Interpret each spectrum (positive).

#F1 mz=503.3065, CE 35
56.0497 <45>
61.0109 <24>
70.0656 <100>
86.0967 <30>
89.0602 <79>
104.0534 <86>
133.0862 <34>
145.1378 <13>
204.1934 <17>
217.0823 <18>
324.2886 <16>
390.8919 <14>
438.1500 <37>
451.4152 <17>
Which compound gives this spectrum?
Low-mass fragments fit 133.0862 C6H13O3+, 89.0602 C4H9O2+, 86.0967 C5H12N+, 70.0656 C4H8N+, 56.0497 C3H6N+. Often a marker: 133.0862 (polyethylene glycol unit), 89.0602 (polyethylene glycol unit), 86.0967 (leucine or isoleucine immonium); isomers are possible. The spectrum may be mixed. It comes off at 462 s.

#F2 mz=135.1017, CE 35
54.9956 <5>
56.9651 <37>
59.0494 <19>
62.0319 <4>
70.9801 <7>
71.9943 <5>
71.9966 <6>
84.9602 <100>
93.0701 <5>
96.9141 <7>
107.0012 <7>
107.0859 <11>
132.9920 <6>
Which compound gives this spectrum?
Best ion formula, uncertain: C6H15O3+. Some main peaks are unassigned, so the spectrum may be mixed. The spectrum may be mixed. It comes off at 452 s.

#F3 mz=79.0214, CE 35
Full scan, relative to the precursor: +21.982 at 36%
56.8049 <5>
61.0109 <18> <C2H5S+ (loss of H2O)>
61.0948 <5>
62.0188 <6>
63.9981 <100>
67.6958 <5>
70.3817 <5>
72.4671 <5>
74.8536 <5>
79.0216 <88> <C2H7OS+ precursor>
Best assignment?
Best structure, with high confidence: Dimethyl sulfoxide, C[S+](C)[O-] (C2H6OS, [M+H]+). It comes off at 461 s.
Ranked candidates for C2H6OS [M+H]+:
0.90 Dimethyl sulfoxide, C[S+](C)[O-]
0.10 something else

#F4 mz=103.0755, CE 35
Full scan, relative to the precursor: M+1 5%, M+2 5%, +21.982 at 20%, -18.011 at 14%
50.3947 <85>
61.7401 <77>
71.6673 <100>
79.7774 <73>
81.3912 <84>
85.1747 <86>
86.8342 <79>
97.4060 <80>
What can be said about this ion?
Best ion formula, uncertain: C5H11O2+. A better scan would help confirm this. Some main peaks are unassigned, so the spectrum may be mixed. It comes off at 453 s.

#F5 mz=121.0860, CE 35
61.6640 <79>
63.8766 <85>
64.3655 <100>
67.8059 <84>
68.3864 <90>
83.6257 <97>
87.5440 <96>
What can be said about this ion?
Best ion formula, uncertain: C5H13O3+. A better scan would help confirm this. Some main peaks are unassigned, so the spectrum may be mixed. The spectrum may be mixed. It comes off at 460 s.

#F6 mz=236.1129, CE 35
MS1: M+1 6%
57.0701 <25> <C4H9+>
110.1182 <21>
159.0656 <100> <C7H11O4+ (loss of C2H7NO2)>
194.7811 <22>
200.9017 <23>
225.7570 <29>
What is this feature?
Tentatively triacetin, CC(=O)OCC(COC(C)=O)OC(C)=O (C9H14O6, [M+NH4]+). It comes off at 456 s.
Ranked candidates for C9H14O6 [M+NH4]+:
0.51 triacetin, CC(=O)OCC(COC(C)=O)OC(C)=O
0.49 something else

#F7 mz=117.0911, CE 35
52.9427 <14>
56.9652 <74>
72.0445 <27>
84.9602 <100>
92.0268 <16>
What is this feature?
Best ion formula, uncertain: C6H13O2+. May be an in-source fragment. Some main peaks are unassigned, so the spectrum may be mixed. The spectrum may be mixed. It comes off at 459 s.

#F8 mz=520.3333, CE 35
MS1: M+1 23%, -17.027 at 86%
79.8739 <17>
89.0601 <100> <C4H9O2+>
113.9717 <18>
116.1368 <19>
133.0863 <54> <C6H13O3+>
175.0082 <20>
177.1134 <30> <C8H17O4+>
274.0332 <19>
299.0612 <20>
343.8343 <19>
417.8015 <18>
470.8659 <22>
503.3097 <60> <C22H47O12+ (loss of NH3)>
518.4641 <21>
What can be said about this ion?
[M+NH4]+ of C22H46O12, probably undecaethylene glycol, OCCOCCOCCOCCOCCOCCOCCOCCOCCOCCOCCO. It comes off at 461 s.
Ranked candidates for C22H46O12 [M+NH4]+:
0.76 undecaethylene glycol, OCCOCCOCCOCCOCCOCCOCCOCCOCCOCCOCCO
0.24 something else

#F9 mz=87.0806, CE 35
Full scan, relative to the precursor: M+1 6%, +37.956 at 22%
60.7474 <20>
69.0704 <100> <C5H9+ (loss of H2O)>
73.1908 <20>
74.3553 <20>
75.8606 <19>
80.8653 <19>
87.0809 <35> <C5H11O+ precursor>
What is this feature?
The ion is C5H11O+. A better scan would help confirm this. It comes off at 454 s.
Ranked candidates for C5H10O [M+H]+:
0.13 Cyclopentanol, OC1CCCC1
0.04 2-methyl-3-buten-2-ol, C=CC(C)(C)O
0.03 2-Methyltetrahydrofuran, CC1CCCO1
0.80 something else

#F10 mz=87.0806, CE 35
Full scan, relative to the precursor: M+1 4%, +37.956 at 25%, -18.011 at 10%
69.0701 <100> <C5H9+ (loss of H2O)>
73.1174 <23>
76.8167 <25>
78.4886 <28>
78.5308 <24>
What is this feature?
The ion is C5H11O+. A better scan would help confirm this. It comes off at 459 s.
Ranked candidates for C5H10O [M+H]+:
0.28 Cyclopentanol, OC1CCCC1
0.05 2-methyl-3-buten-2-ol, C=CC(C)(C)O
0.03 3-Methyl-3-buten-2-ol, (R)-, C=C(C)C(C)O
0.64 something else

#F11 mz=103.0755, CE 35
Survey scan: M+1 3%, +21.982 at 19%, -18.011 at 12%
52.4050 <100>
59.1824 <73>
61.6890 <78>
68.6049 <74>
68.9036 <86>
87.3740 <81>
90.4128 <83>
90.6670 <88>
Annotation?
The ion is C5H11O2+. A better scan would help confirm this. Some main peaks are unassigned, so the spectrum may be mixed. It comes off at 460 s.

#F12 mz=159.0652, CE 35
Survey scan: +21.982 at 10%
57.0338 <51> <C3H5O+>
67.0546 <50> <C5H7+ (loss of C2H4O4)>
79.0871 <46>
81.0700 <100> <C6H9+ (loss of CH2O4)>
95.0859 <56>
Annotation?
C7H11O4+; most likely C7H10O4 as [M+H]+. No structure assigned. It comes off at 456 s.
Ranked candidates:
0.07 2,5-dioxoheptanoic acid, CCC(=O)CCC(=O)C(=O)O as [M+H]+ (in silico)
0.04 Glyceryl diacetate, CC(=O)OCC(CO)OC(C)=O as [M+H-H2O]+
0.03 4,5-dioxoheptanoic acid, CCC(=O)C(=O)CCC(=O)O as [M+H]+
0.86 something else

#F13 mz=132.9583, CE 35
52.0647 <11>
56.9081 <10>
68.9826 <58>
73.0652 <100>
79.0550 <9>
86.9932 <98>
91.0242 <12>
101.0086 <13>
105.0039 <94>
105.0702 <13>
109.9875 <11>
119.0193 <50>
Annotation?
No confident match or formula. The spectrum may be mixed. It comes off at 452 s.

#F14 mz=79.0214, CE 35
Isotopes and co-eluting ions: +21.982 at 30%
50.4145 <5>
55.2260 <5>
61.0110 <19> <C2H5S+ (loss of H2O)>
62.0187 <6>
62.9902 <6> <CH3OS+ (loss of CH4)>
63.9982 <100>
79.0216 <79> <C2H7OS+ precursor>
Best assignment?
Best structure, with high confidence: Dimethyl sulfoxide, C[S+](C)[O-] (C2H6OS, [M+H]+). It comes off at 456 s.
Ranked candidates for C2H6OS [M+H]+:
0.90 Dimethyl sulfoxide, C[S+](C)[O-]
0.10 something else

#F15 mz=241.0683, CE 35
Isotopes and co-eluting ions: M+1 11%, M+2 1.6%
57.0702 <31> <C4H9+>
69.0703 <44> <C5H9+>
69.9265 <26>
181.0476 <100> <C7H10NaO4+ (loss of C2H4O2)>
197.0491 <30>
Annotation?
Best ion formula, uncertain: C9H14NaO6+. It comes off at 455 s.
Ranked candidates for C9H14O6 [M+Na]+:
0.41 triacetin, CC(=O)OCC(COC(C)=O)OC(C)=O
0.59 something else

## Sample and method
Source: Vibrio cholerae
Acquired on: Thermo Fusion Orbitrap
Study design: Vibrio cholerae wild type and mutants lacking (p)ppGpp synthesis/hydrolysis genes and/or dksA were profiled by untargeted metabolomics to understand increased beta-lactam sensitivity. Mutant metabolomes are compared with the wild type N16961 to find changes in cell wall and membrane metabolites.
Method: rp pos
Material: bacterial cells
Strain: N16961 background
Sample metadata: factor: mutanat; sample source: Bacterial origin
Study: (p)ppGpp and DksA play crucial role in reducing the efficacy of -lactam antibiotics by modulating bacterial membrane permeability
